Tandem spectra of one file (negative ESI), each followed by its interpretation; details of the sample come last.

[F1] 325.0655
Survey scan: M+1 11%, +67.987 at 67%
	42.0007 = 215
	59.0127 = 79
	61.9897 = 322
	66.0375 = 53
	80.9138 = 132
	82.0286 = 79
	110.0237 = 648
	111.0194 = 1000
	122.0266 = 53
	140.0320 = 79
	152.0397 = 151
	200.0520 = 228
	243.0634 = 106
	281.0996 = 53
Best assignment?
By mass alone: 111.0194 C4H3N2O2-, 59.0127 C2H3O2-. No confident formula. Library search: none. RT 2.6 min.

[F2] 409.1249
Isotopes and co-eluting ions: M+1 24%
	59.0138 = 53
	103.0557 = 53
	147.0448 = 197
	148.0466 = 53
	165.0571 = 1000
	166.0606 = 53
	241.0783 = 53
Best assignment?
Candidate ion formulas, none certain: C18H21N2O9- (93% of fragment height). If right, neutral C18H22N2O9, [M-H]-. Under C18H21N2O9-: assigned ions: 241.0783 C17H9N2-, 165.0571 C9H9O3-, 147.0448 C9H7O2-, 103.0557 C8H7-, 59.0138 C2H3O2-. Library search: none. RT 2.6 min.

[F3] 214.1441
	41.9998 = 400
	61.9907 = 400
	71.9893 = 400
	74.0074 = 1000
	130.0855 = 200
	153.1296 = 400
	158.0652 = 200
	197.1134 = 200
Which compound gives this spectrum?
Tentative composition C11H20NO3-. This scan alone may not settle the call. Much of the strong signal is not assigned to this ion. RT 2.5 min.

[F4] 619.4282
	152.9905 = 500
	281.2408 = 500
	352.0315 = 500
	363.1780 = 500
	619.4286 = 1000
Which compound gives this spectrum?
Tentatively the lipid PA 30:0 (C33H65O8P, [M-H]-). This scan alone may not settle the call. (p = 0.53) The spectrum may be mixed. RT 2.5 min.

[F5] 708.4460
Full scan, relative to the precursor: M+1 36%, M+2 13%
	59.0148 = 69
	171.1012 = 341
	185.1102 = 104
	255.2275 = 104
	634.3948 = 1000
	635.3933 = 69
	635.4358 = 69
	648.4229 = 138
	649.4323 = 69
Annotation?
Tentative composition C35H67NO11P-. This ion alone may not settle the call. Much of the strong signal is not assigned to this ion. RT 2.6 min.

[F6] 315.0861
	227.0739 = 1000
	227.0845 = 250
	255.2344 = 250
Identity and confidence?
Tentative composition C17H15O6-. This scan alone may not settle the call. Much of the strong signal is not assigned to this ion. The spectrum may be mixed. RT 2.5 min.

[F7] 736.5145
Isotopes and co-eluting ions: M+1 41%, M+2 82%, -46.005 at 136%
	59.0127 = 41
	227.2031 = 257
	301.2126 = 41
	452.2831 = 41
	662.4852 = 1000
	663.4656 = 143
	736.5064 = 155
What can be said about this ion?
The ion is C38H75NO10P-. RT 2.5 min.

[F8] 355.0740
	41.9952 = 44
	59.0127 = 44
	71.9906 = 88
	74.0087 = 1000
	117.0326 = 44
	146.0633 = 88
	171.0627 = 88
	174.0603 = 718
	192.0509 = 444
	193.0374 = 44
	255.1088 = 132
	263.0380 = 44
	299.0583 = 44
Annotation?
The ion is C16H16N2NaO4S-. This ion alone may not settle the call. (p = 0.96). RT 2.6 min.
Peaks:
- 59.0127 C2H3O2-
- 71.9906 C2H2NS-
- 117.0326 C6H6NaO-
- 146.0633 C6H12NOS-
- 174.0603 C7H12NO2S- (loss of C9H4NNaO2)
- 193.0374 C10H6N2NaO- (loss of C6H10O3S)

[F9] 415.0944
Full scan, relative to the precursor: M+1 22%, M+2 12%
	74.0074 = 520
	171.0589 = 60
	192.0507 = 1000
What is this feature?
Candidate ion formulas, none certain: C18H18F3N2O4S- (87% of fragment height); C15H19N4O8S- (87% of fragment height). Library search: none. RT 2.5 min.

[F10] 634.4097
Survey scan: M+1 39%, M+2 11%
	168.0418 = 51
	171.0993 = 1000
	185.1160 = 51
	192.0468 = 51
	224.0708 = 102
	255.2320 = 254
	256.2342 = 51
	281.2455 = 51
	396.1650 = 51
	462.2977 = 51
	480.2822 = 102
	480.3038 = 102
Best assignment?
The ion is C32H61NO9P-. This scan alone may not settle the call. RT 2.6 min.

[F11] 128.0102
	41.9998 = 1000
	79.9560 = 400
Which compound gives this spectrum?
Tentative composition C3H2N3O3-. (p = 0.78). RT 2.5 min.
Peaks:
- 41.9998 CNO- (loss of C2H2N2O2)

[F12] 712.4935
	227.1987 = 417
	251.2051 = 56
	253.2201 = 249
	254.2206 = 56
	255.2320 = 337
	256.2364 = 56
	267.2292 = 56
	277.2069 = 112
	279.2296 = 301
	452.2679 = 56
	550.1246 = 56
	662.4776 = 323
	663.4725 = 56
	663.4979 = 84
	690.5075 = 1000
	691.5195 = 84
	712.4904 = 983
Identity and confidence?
The ion is C39H71NO8P-. This scan alone may not settle the call. Much of the strong signal is not assigned to this ion. RT 2.5 min.

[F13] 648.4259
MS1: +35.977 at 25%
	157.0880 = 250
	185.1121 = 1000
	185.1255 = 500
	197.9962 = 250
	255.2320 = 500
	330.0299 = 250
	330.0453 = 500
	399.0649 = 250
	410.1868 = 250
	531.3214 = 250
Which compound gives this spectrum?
Tentative composition C33H63NO9P-. This scan alone may not settle the call. RT 2.6 min.

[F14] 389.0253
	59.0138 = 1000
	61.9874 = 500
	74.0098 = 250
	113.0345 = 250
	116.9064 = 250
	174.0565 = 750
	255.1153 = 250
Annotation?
By mass alone: 113.0345 C4H5N2O2-, 59.0138 C2H3O2-. Candidate ion formulas, none certain: C10H10N6O9P- (67% of fragment height); C16H9N2O10- (67% of fragment height). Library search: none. RT 2.5 min.

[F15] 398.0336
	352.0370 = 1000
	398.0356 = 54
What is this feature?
No confident formula. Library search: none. RT 2.6 min.

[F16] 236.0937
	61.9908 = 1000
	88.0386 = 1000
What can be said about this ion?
The ion is C12H14NO4-. This scan alone may not settle the call. Much of the strong signal is not assigned to this ion. RT 2.6 min.

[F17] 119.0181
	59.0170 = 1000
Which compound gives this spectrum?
The ion is C4H7O2S-. This scan alone may not settle the call. Much of the strong signal is not assigned to this ion. The spectrum may be mixed. RT 2.6 min.

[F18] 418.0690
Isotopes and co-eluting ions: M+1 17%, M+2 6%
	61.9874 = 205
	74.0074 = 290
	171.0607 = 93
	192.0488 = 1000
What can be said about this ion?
Candidate ion formulas, none certain: C16H15F3N3O5S- (100% of fragment height). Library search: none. RT 2.5 min.

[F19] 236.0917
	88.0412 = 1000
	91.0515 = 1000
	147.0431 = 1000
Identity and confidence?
The ion is C12H14NO4-. Much of the strong signal is not assigned to this ion. RT 2.7 min.

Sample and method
Organism: Homo sapiens
Acquired on: ABI Sciex 6600 TripleTOF
Genotype: circLARP2 knockout
Strain: PLC/PRF/5 (PLC) hepatocellular carcinoma cell line
Material: Cultured cells
Run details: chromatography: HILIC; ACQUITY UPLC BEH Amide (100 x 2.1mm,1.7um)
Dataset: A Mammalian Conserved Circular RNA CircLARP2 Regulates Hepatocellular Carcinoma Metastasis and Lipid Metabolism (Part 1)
